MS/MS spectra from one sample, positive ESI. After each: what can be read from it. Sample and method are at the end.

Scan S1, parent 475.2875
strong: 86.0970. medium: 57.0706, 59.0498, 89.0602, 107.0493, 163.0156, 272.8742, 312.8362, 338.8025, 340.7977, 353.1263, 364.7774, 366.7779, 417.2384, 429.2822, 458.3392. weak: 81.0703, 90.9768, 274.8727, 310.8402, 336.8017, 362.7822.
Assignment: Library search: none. No formula scored well. Small ions: 107.0493 C7H7O+, 89.0602 C4H9O2+, 86.0970 C5H12N+, 81.0703 C6H9+, 59.0498 C3H7O+, 57.0706 C4H9+. Often a marker: 89.0602 (polyethylene glycol unit); isomers are possible. RT = 3223 s

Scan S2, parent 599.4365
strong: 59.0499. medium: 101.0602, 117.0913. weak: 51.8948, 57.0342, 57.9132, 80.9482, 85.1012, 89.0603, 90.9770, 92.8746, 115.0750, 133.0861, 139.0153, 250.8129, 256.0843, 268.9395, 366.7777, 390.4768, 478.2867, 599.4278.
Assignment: Tentatively CC(O)COC(C)COC(C)COC(C)COC(C)COCC(C)OCC(C)OCC(C)OCC(C)OCC(C)O or a related isomer (C30H62O11, [M+H]+). Likely class: Organooxygen compounds. RT = 3228 s.
Ranked candidates for C30H62O11 [M+H]+: PPG (10), CC(O)COC(C)COC(C)COC(C)COC(C)COC(C)COC(C)COC(C)COC(C)COC(C)CO 30% | CC(O)COC(C)COC(C)COC(C)COC(C)COCC(C)OCC(C)OCC(C)OCC(C)OCC(C)O 13% | not listed 57%
Peak formulas, by exact mass: m/z 117.0913 C6H13O2+ | m/z 101.0602 C5H9O2+ | m/z 89.0603 C4H9O2+ | m/z 59.0499 C3H7O+ | m/z 57.0342 C3H5O+

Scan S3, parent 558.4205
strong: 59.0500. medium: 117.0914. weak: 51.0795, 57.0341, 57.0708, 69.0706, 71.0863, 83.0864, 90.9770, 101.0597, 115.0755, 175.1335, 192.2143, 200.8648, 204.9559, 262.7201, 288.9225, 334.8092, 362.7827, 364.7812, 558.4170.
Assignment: [M+NH4]+ of C27H56O10; best candidate, uncertain: PPG (9), CC(O)COC(C)COC(C)COC(C)COC(C)COC(C)COC(C)COC(C)COC(C)CO. Likely class: Organooxygen compounds. RT = 3229 s.
Ranked candidates for C27H56O10 [M+NH4]+: PPG (9), CC(O)COC(C)COC(C)COC(C)COC(C)COC(C)COC(C)COC(C)COC(C)CO 57% | not listed 43%
Peak formulas, by exact mass: m/z 558.4170 C27H60NO10+ precursor | m/z 175.1335 C9H19O3+ | m/z 117.0914 C6H13O2+ | m/z 59.0500 C3H7O+

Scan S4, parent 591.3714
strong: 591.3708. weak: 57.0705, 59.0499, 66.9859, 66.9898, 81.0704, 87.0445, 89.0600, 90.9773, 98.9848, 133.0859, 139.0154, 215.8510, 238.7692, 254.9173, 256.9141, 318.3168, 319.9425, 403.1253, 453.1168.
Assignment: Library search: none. No formula scored well. Small ions: 133.0859 C6H13O3+, 89.0600 C4H9O2+, 87.0445 C4H7O2+, 81.0704 C6H9+, 57.0705 C4H9+. Often a marker: 133.0859 (polyethylene glycol unit), 89.0600 (polyethylene glycol unit); isomers are possible. RT = 3229 s

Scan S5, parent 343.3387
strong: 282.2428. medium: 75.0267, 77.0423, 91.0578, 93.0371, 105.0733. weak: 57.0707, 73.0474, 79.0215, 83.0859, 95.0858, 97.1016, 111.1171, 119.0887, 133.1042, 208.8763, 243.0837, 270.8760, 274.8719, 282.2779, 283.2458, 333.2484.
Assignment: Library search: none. No formula scored well. Small ions: 111.1171 C8H15+, 97.1016 C7H13+, 95.0858 C7H11+, 83.0859 C6H11+. RT = 3232 s

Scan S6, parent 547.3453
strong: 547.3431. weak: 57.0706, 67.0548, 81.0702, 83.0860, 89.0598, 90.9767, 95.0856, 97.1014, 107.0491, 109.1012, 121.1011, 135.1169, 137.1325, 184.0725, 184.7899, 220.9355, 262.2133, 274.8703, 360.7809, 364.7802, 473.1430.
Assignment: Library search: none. No formula scored well. Small ions: 137.1325 C10H17+, 135.1169 C10H15+, 121.1011 C9H13+, 109.1012 C8H13+, 107.0491 C7H7O+, 97.1014 C7H13+, 95.0856 C7H11+, 89.0598 C4H9O2+, 83.0860 C6H11+, 81.0702 C6H9+, 67.0548 C5H7+. Often a marker: 89.0598 (polyethylene glycol unit); isomers are possible. RT = 3232 s

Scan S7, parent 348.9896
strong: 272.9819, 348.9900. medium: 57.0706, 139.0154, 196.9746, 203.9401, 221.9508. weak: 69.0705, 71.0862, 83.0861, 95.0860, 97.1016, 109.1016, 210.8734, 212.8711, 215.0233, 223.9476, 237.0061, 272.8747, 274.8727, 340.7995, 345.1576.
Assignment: The ion is C9H18Cl3NaO4P+. RT = 3233 s

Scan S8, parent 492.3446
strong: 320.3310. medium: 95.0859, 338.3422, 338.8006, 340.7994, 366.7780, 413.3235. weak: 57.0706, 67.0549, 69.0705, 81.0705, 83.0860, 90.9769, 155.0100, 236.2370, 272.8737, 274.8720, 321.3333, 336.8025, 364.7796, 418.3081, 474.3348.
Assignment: The ion is C25H51NO6P+. RT = 3234 s

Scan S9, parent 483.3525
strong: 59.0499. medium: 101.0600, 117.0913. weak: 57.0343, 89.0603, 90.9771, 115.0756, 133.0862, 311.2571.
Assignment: [M+H]+ of C24H50O9; probably PPG (8), CC(O)COC(C)COC(C)COC(C)COC(C)COC(C)COC(C)COC(C)CO or a near isomer. Likely class: Organooxygen compounds. RT = 3234 s.
Ranked candidates for C24H50O9 [M+H]+: PPG (8), CC(O)COC(C)COC(C)COC(C)COC(C)COC(C)COC(C)COC(C)CO 21% | CC(O)COC(C)COC(C)COC(C)COCC(C)OCC(C)OCC(C)OCC(C)O 13% | not listed 66%
Peak formulas, by exact mass: m/z 133.0862 C6H13O3+ | m/z 117.0913 C6H13O2+ | m/z 115.0756 C6H11O2+ | m/z 101.0600 C5H9O2+ | m/z 89.0603 C4H9O2+ | m/z 59.0499 C3H7O+ | m/z 57.0343 C3H5O+

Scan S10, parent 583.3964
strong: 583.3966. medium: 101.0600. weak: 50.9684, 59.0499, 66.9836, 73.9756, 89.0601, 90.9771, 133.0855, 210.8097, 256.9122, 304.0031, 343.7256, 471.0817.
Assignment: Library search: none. No formula scored well. Small ions: 101.0600 C5H9O2+, 89.0601 C4H9O2+, 59.0499 C3H7O+. RT = 3236 s

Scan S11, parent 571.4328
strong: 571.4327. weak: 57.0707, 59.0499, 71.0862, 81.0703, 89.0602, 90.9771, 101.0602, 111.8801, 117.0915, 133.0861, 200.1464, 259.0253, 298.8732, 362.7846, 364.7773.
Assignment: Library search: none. No formula scored well. Small ions: 133.0861 C6H13O3+, 117.0915 C6H13O2+, 101.0602 C5H9O2+, 89.0602 C4H9O2+, 81.0703 C6H9+, 71.0862 C5H11+. Often a marker: 133.0861 (polyethylene glycol unit), 89.0602 (polyethylene glycol unit); isomers are possible. RT = 3237 s

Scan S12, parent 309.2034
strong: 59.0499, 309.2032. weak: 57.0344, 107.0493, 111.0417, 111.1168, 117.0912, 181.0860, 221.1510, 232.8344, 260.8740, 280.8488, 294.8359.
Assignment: Tentatively 2,2,4-Trimethyl-1,3-pentadienol diisobutyrate, CC(C)C(=O)OCC(C)(C)C(OC(=O)C(C)C)C(C)C or a related isomer (C16H30O4, [M+Na]+). RT = 3238 s.
Ranked candidates for C16H30O4 [M+Na]+: 2,2,4-Trimethyl-1,3-pentadienol diisobutyrate, CC(C)C(=O)OCC(C)(C)C(OC(=O)C(C)C)C(C)C 30% | not listed 70%
Peak formulas, by exact mass: m/z 309.2032 C16H30NaO4+ precursor | m/z 221.1510 C12H22NaO2+ loss of C4H8O2 | m/z 117.0912 C6H13O2+ | m/z 111.1168 C8H15+ | m/z 111.0417 C4H8NaO2+ | m/z 107.0493 C7H7O+ | m/z 59.0499 C3H7O+ | m/z 57.0344 C3H5O+

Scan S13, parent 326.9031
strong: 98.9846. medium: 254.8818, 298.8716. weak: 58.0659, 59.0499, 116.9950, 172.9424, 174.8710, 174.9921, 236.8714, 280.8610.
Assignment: Reads as inorganic or metal-containing ion. RT = 3244 s

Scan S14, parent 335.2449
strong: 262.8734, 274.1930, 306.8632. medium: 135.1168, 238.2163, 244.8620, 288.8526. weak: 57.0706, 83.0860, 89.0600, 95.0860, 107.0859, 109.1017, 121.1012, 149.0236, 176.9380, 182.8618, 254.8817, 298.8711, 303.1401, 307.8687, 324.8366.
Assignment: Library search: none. No formula scored well. Small ions: 135.1168 C10H15+, 121.1012 C9H13+, 109.1017 C8H13+, 107.0859 C8H11+, 95.0860 C7H11+, 89.0600 C4H9O2+, 83.0860 C6H11+, 57.0706 C4H9+. RT = 3245 s

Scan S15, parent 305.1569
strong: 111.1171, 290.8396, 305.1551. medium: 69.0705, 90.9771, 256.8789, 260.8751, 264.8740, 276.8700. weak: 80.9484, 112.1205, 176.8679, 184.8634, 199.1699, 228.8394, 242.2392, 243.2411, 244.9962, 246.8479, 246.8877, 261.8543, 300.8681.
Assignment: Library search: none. No formula scored well. Small ions: 111.1171 C8H15+, 69.0705 C5H9+. RT = 3248 s

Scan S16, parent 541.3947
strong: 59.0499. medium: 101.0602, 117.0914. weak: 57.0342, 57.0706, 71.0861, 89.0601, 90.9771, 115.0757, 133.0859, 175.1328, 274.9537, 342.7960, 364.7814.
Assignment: [M+H]+ of C27H56O10; best candidate, uncertain: PPG (9), CC(O)COC(C)COC(C)COC(C)COC(C)COC(C)COC(C)COC(C)COC(C)CO. Likely class: Organooxygen compounds. RT = 3251 s.
Ranked candidates for C27H56O10 [M+H]+: PPG (9), CC(O)COC(C)COC(C)COC(C)COC(C)COC(C)COC(C)COC(C)COC(C)CO 63% | not listed 37%
Peak formulas, by exact mass: m/z 133.0859 C6H13O3+ | m/z 117.0914 C6H13O2+ | m/z 101.0602 C5H9O2+ | m/z 89.0601 C4H9O2+ | m/z 59.0499 C3H7O+ | m/z 57.0342 C3H5O+

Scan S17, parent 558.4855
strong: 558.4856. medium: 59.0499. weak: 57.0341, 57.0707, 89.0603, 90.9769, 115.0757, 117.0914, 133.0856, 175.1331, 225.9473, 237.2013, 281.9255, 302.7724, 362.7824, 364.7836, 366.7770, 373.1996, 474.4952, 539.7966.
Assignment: Probably Cer 34:2;O2, C34H65NO3, as [M+Na]+. Another ion of the same compound would help confirm this. RT = 3251 s.
Peak formulas, by exact mass: m/z 558.4856 C34H65NNaO3+ precursor | m/z 117.0914 C6H13O2+ | m/z 59.0499 C3H7O+ | m/z 57.0341 C3H5O+

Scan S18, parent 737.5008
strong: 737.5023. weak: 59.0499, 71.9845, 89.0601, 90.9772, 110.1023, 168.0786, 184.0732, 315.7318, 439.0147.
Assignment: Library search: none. No formula scored well. Small ions: 89.0601 C4H9O2+, 59.0499 C3H7O+. Often a marker: 89.0601 (polyethylene glycol unit); isomers are possible. RT = 3259 s

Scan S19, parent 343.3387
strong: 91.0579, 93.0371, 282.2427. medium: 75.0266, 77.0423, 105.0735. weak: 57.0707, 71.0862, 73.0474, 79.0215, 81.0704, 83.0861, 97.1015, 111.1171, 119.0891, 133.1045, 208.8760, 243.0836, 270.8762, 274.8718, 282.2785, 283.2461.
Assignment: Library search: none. No formula scored well. Small ions: 111.1171 C8H15+, 97.1015 C7H13+, 83.0861 C6H11+, 81.0704 C6H9+, 71.0862 C5H11+. RT = 3259 s

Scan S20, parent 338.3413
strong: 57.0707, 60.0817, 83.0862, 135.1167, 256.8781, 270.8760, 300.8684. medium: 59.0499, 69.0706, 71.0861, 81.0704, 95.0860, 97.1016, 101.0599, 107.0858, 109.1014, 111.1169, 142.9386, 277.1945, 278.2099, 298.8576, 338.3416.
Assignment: The ion is C22H44NO+. Possibly formed in the source. RT = 3260 s.
Peak formulas, by exact mass: m/z 338.3416 C22H44NO+ precursor | m/z 135.1167 C10H15+ | m/z 111.1169 C8H15+ | m/z 109.1014 C8H13+ | m/z 107.0858 C8H11+ | m/z 97.1016 C7H13+ | m/z 95.0860 C7H11+ | m/z 83.0862 C6H11+ | m/z 81.0704 C6H9+ | m/z 71.0861 C5H11+ | m/z 69.0706 C5H9+ | m/z 60.0817 C3H10N+ | m/z 59.0499 C3H7O+ | m/z 57.0707 C4H9+

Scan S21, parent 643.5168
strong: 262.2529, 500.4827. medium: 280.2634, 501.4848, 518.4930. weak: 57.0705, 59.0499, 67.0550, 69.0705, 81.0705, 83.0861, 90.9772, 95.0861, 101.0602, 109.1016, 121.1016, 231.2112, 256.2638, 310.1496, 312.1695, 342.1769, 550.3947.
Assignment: Tentatively CCCCCCCCCC=CCCC=CC(O)C(COP(=O)(O)CCN)NC(=O)CCCCCCCCCCCCCCC or a related isomer (C36H71N2O5P, [M+H]+). Likely class: Sphingolipids. RT = 3264 s.
Ranked candidates for C36H71N2O5P [M+H]+: CCCCCCCCCC=CCCC=CC(O)C(COP(=O)(O)CCN)NC(=O)CCCCCCCCCCCCCCC 38% | not listed 62%
Peak formulas, by exact mass: m/z 518.4930 C34H64NO2+ | m/z 500.4827 C34H62NO+ | m/z 280.2634 C18H34NO+ | m/z 262.2529 C18H32N+ | m/z 109.1016 C8H13+ | m/z 95.0861 C7H11+ | m/z 81.0705 C6H9+ | m/z 69.0705 C5H9+ | m/z 59.0499 C3H7O+

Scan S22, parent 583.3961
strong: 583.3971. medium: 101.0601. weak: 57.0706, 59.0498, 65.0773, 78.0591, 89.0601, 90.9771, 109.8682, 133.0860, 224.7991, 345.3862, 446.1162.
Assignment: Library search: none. Tentative formulas, best first: C29H60O9P+ (score 0.47, explains 62%). Small ions: 133.0860 C6H13O3+, 101.0601 C5H9O2+, 89.0601 C4H9O2+, 59.0498 C3H7O+, 57.0706 C4H9+. Often a marker: 89.0601 (polyethylene glycol unit); isomers are possible. RT = 3264 s

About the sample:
Organism: Bathymodiolus puteoserpentis
MS platform: Q Exactive
Preparation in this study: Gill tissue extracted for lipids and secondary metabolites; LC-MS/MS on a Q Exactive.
Material: gill tissue
Data set: Bathymodiolus comp
Accession: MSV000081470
